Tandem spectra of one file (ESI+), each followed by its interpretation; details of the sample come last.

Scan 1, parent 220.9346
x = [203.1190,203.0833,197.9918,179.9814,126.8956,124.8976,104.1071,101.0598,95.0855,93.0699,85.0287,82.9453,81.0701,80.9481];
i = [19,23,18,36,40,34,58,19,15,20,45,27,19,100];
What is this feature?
No confident match or formula. Observed at 0.6 min.

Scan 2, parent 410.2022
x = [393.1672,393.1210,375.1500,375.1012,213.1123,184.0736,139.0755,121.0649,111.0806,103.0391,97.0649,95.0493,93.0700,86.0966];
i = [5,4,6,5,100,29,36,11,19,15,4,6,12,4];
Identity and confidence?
Formula candidates: C17H32NO10+ (72% of fragment height). The first would be C17H28O10 as [M+NH4]+. Assuming C17H32NO10+: fragment formulas: 213.1123 C11H17O4+, 139.0755 C8H11O2+, 121.0649 C8H9O+, 111.0806 C7H11O+, 103.0391 C4H7O3+, 95.0493 C6H7O+, 93.0700 C7H9+. Observed at 3.5 min.

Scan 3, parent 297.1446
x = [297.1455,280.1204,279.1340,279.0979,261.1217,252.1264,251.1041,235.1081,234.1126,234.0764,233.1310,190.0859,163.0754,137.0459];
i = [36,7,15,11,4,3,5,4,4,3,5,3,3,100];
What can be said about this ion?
Ion formula C14H21N2O5+; adduct and structure open. Another ion of the same compound would help confirm this. Observed at 2.1 min.

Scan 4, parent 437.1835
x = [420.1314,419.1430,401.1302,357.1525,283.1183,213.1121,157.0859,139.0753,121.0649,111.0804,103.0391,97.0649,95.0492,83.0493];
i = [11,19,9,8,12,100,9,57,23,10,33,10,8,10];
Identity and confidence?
Formula candidates: C26H26N2NaO3+ (82% of fragment height). Fragments with one fitting formula: 157.0859 C8H13O3+, 121.0649 C8H9O+, 111.0804 C7H11O+, 103.0391 C4H7O3+, 97.0649 C6H9O+, 95.0492 C6H7O+, 83.0493 C5H7O+. Observed at 3.1 min.

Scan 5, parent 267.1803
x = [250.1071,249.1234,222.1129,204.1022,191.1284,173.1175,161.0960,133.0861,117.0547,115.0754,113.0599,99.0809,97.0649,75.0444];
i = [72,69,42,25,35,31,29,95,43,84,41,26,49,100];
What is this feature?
Formula candidates: C12H27O6+ (59% of fragment height). The first would be C12H26O6 as [M+H]+. Assuming C12H27O6+: main product ions: 191.1284 C9H19O4+, 173.1175 C9H17O3+, 133.0861 C6H13O3+, 117.0547 C5H9O3+, 115.0754 C6H11O2+, 113.0599 C6H9O2+, 99.0809 C6H11O+, 97.0649 C6H9O+, 75.0444 C3H7O2+. Observed at 3.3 min.

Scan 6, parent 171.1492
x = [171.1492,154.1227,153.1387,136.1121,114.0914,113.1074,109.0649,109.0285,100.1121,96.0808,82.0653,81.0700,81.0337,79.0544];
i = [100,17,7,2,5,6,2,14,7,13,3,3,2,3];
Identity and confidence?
Ion C9H19N2O+, likely [M+H]+ of C9H18N2O; structure open. (p = 0.79). Observed at 0.9 min.
Assigned peaks: m/z 171.1492 C9H19N2O+ (precursor) | m/z 154.1227 C9H16NO+ (NH3 lost) | m/z 153.1387 C9H17N2+ (H2O lost) | m/z 136.1121 C9H14N+ (H2O + NH3 lost) | m/z 114.0914 C6H12NO+ (C3H7N lost) | m/z 113.1074 C6H13N2+ (C3H6O lost) | m/z 100.1121 C6H14N+ (C3H5NO lost) | m/z 96.0808 C6H10N+ (C3H9NO lost) | m/z 82.0653 C5H8N+ (C4H11NO lost) | m/z 81.0700 C6H9+ (C3H10N2O lost) | m/z 81.0337 C5H5O+ (C4H14N2 lost) | m/z 79.0544 C6H7+ (C3H12N2O lost)

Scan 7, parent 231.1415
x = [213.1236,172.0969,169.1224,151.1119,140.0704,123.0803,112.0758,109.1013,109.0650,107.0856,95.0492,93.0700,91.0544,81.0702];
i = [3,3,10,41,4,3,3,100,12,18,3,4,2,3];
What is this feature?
Best ion formula, uncertain: C12H23O2S+. The call may need more than this one scan. (p = 0.83). Observed at 1.1 min.
Assigned peaks: m/z 169.1224 C10H17O2+ (C2H6S lost) | m/z 151.1119 C10H15O+ (C2H8OS lost) | m/z 109.1013 C8H13+ | m/z 109.0650 C7H9O+ | m/z 107.0856 C8H11+

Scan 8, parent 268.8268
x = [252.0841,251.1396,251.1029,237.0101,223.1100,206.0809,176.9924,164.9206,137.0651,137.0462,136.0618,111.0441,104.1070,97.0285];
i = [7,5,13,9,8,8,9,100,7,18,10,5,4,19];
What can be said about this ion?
No confident match or formula. Observed at 0.8 min.

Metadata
Source given for the study: Ocean Environmental Samples
Instrument: Q Exactive
Method: Q Exactive
Title: 220420 EcoHABMBARI0421 EnvMetabOrbi
Accession: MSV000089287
